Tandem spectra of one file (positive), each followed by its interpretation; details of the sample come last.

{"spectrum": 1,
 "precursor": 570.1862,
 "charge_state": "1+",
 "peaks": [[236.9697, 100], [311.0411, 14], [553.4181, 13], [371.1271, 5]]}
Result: Formula candidates: C26H33N3NaO8S+, score 0.30. RT 14.5 min.

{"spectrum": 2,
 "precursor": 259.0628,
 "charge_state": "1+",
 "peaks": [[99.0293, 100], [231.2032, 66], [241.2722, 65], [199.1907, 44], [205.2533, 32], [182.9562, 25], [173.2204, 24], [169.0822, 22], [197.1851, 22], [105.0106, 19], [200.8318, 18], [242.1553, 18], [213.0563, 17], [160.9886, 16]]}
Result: Tentative composition C14H12ClN2O+. May be an in-source fragment. RT 3.3 min.

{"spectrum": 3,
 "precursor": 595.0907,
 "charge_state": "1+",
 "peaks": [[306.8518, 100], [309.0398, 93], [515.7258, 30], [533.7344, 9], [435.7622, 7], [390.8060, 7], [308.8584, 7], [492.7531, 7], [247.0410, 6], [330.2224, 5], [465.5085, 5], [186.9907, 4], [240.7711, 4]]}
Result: Likely inorganic or metal-containing ion. Confidence 0.65. RT 3.2 min.

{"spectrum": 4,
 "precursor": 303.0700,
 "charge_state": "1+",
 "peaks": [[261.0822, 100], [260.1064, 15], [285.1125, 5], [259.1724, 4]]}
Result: Tentative composition C16H14ClN2O2+. The selected precursor is its M+2 isotope peak. RT 3.2 min.

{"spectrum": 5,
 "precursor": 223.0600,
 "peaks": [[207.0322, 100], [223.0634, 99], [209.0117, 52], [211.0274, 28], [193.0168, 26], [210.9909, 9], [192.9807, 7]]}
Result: Likely siloxane background ion. Confidence 0.95. RT 14.3 min.

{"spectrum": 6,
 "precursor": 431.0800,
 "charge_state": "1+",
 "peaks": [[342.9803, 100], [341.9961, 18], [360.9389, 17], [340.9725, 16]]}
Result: Likely inorganic or metal-containing ion. Confidence 0.65. RT 9.4 min.

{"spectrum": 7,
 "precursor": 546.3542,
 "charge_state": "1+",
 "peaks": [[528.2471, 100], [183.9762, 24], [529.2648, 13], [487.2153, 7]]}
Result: Ion formula C28H53NO7P+; adduct and structure open. A better scan would help confirm this. Much of the strong signal is not assigned to this ion. RT 7.6 min.

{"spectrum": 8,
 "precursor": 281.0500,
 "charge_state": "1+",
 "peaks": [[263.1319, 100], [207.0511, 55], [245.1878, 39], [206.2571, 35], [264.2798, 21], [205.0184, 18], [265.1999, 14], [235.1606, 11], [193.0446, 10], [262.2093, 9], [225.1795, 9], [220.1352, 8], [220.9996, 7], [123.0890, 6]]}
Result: Precursor loses C2H2O3 to 207.0511. RT 6.5 min.

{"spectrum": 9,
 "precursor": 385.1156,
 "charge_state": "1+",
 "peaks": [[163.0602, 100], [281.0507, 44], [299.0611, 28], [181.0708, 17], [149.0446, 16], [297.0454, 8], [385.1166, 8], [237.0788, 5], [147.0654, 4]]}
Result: Low-mass fragments fit 163.0602 C6H11O5+, 149.0446 C5H9O5+. Possible markers: 163.0602 (hexose oxonium). RT 16.5 min.

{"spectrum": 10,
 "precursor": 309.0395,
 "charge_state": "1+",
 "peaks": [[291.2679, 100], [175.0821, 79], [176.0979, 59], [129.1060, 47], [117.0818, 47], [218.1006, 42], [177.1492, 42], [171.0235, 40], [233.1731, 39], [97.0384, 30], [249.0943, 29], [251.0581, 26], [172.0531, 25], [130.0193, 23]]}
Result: Unknown. RT 3.1 min.

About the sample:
Organism or sample type: Homo sapiens
Mass spectrometer: LTQ Velos ETD
Preparation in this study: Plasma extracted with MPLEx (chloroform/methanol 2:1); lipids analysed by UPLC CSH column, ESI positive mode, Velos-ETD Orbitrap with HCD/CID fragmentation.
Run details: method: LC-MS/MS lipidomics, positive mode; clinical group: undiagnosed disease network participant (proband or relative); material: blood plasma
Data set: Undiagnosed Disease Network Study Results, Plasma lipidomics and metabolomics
